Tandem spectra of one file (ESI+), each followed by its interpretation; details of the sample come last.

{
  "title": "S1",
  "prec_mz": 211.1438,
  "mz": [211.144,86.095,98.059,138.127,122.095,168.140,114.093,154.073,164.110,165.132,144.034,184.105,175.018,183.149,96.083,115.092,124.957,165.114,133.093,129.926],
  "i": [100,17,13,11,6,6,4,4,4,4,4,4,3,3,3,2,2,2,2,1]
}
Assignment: Tentatively Cyclo(proline-leucine), CC(C)CC1NC(=O)C2CCCN2C1=O or a related isomer (C11H18N2O2, [M+H]+). Class: Carboxylic acids and derivatives. It comes off at 3.0 min.
Possible structures for C11H18N2O2 [M+H]+ (probability): 0.44 Cyclo(proline-leucine), CC(C)CC1NC(=O)C2CCCN2C1=O; 0.06 CCCCC1NC(=O)C2CCCN2C1=O; 0.50 not listed
Annotated peaks: 86.095 C5H12N+ loss of C6H7NO2; 98.059 C5H8NO+ loss of C6H11NO; 122.095 C8H12N+ loss of C3H7NO2; 138.127 C9H16N+ loss of C2H3NO2; 154.073 C7H10N2O2+•; 165.114 C10H15NO+•; 183.149 C10H19N2O+ loss of CO; 211.144 precursor

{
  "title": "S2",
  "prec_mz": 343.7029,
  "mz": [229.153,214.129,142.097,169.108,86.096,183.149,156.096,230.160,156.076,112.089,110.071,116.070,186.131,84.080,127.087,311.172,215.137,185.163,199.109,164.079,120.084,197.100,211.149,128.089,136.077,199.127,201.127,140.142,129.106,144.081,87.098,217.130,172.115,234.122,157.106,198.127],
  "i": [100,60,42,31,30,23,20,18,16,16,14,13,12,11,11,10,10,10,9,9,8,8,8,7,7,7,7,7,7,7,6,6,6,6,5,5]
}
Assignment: Low-mass fragments fit 127.087 C6H11N2O+, 116.070 C5H10NO2+, 86.096 C5H12N+, 84.080 C5H10N+. It comes off at 2.6 min.

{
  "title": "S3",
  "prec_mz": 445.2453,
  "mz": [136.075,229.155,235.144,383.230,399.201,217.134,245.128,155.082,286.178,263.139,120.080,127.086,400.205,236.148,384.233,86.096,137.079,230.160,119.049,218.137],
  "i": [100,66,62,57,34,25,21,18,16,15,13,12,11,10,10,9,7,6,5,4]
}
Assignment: Losses from the precursor: C2H6O to 399.201. Low-mass fragments fit 86.096 C5H12N+. It comes off at 2.8 min.

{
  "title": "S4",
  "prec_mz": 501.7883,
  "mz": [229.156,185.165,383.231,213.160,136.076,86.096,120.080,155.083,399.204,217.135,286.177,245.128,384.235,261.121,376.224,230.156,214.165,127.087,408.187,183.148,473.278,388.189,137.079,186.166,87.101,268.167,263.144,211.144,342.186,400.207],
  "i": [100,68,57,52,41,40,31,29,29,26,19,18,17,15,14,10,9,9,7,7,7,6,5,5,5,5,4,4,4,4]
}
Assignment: Low-mass fragments fit 136.076 C8H10NO+, 127.087 C6H11N2O+, 86.096 C5H12N+. It comes off at 2.9 min.

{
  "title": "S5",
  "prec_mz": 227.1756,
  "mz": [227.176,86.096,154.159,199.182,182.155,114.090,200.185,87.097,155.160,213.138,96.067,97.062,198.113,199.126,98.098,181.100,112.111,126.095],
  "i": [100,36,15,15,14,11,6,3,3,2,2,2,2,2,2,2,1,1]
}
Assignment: Likely formula C12H22N2O2 ([M+H]+, ion C12H23N2O2+). A better scan would help confirm this. It comes off at 2.8 min.
Possible structures for C12H22N2O2 [M+H]+ (probability): 0.30 Cyclo(L-leucyl-leucyl), CC(C)CC1NC(=O)C(CC(C)C)NC1=O; 0.09 Cyclo-(Leu-Ile), CCC(C)C1N=C(O)C(CC(C)C)N=C1O; 0.05 cyclo(L-isoleucyl-isoleucyl), CCC(C)C1NC(=O)C(C(C)CC)NC1=O; 0.56 not listed
Annotated peaks: 86.096 C5H12N+ loss of C7H11NO2; 112.111 C7H14N+ loss of C5H9NO2; 114.090 C6H12NO+ loss of C6H11NO; 154.159 C10H20N+ loss of C2H3NO2; 182.155 C11H20NO+ loss of CH3NO; 227.176 precursor

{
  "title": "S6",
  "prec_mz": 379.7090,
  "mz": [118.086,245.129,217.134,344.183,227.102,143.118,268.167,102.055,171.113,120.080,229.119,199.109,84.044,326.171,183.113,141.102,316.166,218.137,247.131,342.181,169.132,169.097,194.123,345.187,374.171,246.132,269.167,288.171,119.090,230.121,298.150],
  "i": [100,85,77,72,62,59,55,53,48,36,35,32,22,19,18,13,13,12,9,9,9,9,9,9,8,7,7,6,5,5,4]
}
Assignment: Low-mass fragments fit 143.118 C7H15N2O+, 118.086 C5H12NO2+, 102.055 C4H8NO2+, 84.044 C4H6NO+. It comes off at 2.6 min.

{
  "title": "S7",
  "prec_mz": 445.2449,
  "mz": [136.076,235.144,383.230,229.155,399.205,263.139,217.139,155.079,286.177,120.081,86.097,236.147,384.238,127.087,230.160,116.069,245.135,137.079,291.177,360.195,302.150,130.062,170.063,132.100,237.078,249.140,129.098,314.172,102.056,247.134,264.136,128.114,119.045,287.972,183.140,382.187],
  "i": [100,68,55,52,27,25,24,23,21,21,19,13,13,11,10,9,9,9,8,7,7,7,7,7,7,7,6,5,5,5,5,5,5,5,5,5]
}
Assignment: Low-mass fragments fit 127.087 C6H11N2O+, 116.069 C5H10NO2+, 102.056 C4H8NO2+, 86.097 C5H12N+. It comes off at 2.8 min.

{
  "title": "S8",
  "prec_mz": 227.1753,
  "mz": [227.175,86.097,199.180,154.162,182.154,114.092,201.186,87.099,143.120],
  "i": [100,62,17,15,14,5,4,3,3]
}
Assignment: Likely formula C12H22N2O2 ([M+H]+, ion C12H23N2O2+). A better scan would help confirm this. It comes off at 2.8 min.
Possible structures for C12H22N2O2 [M+H]+ (probability): 0.30 Cyclo(L-leucyl-leucyl), CC(C)CC1NC(=O)C(CC(C)C)NC1=O; 0.09 Cyclo-(Leu-Ile), CCC(C)C1N=C(O)C(CC(C)C)N=C1O; 0.05 cyclo(L-isoleucyl-isoleucyl), CCC(C)C1NC(=O)C(C(C)CC)NC1=O; 0.56 not listed
Annotated peaks: 86.097 C5H12N+ loss of C7H11NO2; 114.092 C6H12NO+ loss of C6H11NO; 182.154 C11H20NO+ loss of CH3NO; 199.180 C11H23N2O+ loss of CO; 227.175 precursor

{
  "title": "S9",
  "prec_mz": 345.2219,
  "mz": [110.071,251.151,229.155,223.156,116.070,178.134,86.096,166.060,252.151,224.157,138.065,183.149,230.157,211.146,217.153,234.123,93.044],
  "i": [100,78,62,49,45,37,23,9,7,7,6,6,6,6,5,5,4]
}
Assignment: Probably not a sample metabolite as such: magnesium adduct ion, MgC13H34N2O5Na+. It comes off at 2.6 min.

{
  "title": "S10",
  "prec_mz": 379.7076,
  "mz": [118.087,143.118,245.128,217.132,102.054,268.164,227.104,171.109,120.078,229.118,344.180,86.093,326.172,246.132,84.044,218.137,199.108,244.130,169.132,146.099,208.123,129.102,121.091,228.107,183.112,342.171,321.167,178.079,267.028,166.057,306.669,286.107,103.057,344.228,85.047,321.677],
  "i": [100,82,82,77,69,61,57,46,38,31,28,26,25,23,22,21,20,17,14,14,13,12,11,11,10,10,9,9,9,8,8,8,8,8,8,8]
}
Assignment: Low-mass fragments fit 118.087 C5H12NO2+, 102.054 C4H8NO2+, 84.044 C4H6NO+. It comes off at 2.7 min.

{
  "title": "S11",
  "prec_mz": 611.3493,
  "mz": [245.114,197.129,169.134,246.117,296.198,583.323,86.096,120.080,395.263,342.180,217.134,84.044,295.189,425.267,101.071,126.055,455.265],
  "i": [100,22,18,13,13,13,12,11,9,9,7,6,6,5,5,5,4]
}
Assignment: Low-mass fragments fit 169.134 C9H17N2O+, 101.071 C4H9N2O+, 86.096 C5H12N+. It comes off at 2.8 min.

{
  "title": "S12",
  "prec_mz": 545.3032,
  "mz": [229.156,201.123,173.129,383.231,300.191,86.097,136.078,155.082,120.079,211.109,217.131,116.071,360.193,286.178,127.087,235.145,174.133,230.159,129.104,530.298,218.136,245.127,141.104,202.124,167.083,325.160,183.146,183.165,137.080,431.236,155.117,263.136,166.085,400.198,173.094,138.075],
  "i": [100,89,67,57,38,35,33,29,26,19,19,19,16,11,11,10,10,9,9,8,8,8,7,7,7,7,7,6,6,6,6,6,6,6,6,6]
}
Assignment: Low-mass fragments fit 116.071 C5H10NO2+, 86.097 C5H12N+. It comes off at 2.9 min.

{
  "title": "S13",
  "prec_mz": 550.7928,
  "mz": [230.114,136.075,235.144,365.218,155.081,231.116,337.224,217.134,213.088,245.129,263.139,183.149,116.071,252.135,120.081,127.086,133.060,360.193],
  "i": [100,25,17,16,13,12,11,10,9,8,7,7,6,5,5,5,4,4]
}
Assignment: Low-mass fragments fit 116.071 C5H10NO2+. It comes off at 2.7 min.

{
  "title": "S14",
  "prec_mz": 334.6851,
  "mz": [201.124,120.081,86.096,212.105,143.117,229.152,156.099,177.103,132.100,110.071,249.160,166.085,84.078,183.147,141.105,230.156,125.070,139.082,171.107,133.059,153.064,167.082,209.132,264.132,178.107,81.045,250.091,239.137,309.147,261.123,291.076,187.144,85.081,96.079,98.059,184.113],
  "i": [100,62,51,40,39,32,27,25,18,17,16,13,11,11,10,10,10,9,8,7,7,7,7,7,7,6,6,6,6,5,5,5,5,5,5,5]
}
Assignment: Low-mass fragments fit 86.096 C5H12N+, 81.045 C4H5N2+. It comes off at 2.6 min.

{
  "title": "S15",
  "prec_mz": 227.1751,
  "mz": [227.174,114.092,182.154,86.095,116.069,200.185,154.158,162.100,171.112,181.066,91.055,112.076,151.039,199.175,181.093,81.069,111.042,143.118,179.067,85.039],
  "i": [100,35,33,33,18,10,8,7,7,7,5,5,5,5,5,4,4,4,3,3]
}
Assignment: Tentative composition C12H23N2O2+. It comes off at 2.8 min.
Annotated peaks: 81.069 C6H9+ loss of C6H14N2O2; 85.039 C3H5N2O+ loss of C9H18O; 91.055 C7H7+ loss of C5H16N2O2; 112.076 C6H10NO+ loss of C6H13NO; 114.092 C6H12NO+ loss of C6H11NO; 116.069 C5H10NO2+ loss of C7H13N; 143.118 C7H15N2O+ loss of C5H8O; 154.158 C10H20N+ loss of C2H3NO2; 171.112 C8H15N2O2+ loss of C4H8; 182.154 C11H20NO+ loss of CH3NO; 227.174 precursor

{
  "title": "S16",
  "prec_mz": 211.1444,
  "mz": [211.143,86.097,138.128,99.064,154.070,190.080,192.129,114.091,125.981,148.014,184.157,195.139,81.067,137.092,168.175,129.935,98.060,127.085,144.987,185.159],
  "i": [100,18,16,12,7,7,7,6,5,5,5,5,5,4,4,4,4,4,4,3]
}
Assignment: Tentatively Cyclo(proline-leucine), CC(C)CC1NC(=O)C2CCCN2C1=O or a related isomer (C11H18N2O2, [M+H]+). It comes off at 3.0 min.

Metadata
Study organism: Homo sapiens
MS platform: maXis
Medium: reinforced clostridial medium
Material: culture supernatant
Setting: aerobic
Strain: Enterococcus faecalis R712
Extract: SPE, 100% methanol elution
Method: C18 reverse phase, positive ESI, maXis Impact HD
Dataset: HMP cultures full set
Tags: bacteria, cultures, gut
